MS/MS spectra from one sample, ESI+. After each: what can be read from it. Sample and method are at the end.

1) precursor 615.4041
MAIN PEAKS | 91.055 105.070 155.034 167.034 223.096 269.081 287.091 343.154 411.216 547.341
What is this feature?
Low-mass fragments fit 105.070 C8H9+, 91.055 C7H7+. No formula scored well. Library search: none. Elutes at 451 s.

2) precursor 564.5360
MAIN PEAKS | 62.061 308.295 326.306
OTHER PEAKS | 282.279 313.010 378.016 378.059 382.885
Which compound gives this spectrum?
C36H70NO3+; most likely C36H69NO3 as [M+H]+. No structure assigned. Class: Fatty Acyls. Estimated probability 0.88. Elutes at 453 s.
Peak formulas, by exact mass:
  326.306 C20H40NO2+
  308.295 C20H38NO+
  62.061 C2H8NO+
Possible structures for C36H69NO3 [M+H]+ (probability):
  N-hexadecanoyl-N-(2-hydroxyethyl)octadec-9-enamide, CCCCCCCCC=CCCCCCCCC(=O)N(CCO)C(=O)CCCCCCCCCCCCCCC (0.19)
  CCCCCCCCC=CCCCCCCCC(=O)NCCOC(=O)CCCCCCCCCCCCCCC (in silico) (0.10)
  CCCCCCCCC=CCCCCCCCC(=O)OCCNC(=O)CCCCCCCCCCCCCCC (in silico) (0.07)
  something else (0.64)

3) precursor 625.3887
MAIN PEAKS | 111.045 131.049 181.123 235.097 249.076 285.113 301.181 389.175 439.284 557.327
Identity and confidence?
Losses from the precursor: C5H8 to 557.327. Low-mass fragments fit 111.045 C6H7O2+. Candidate ion formulas, none certain: C41H53O5+ 0.49. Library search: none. Elutes at 454 s.

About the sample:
Organism: Secamone ligustrifolia
Mass spectrometer: Q Exactive
Material: leaves
Method: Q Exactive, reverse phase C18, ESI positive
Extract: ethyl acetate (100%)
Dataset: sdiv ecometabolomics toydataset
MassIVE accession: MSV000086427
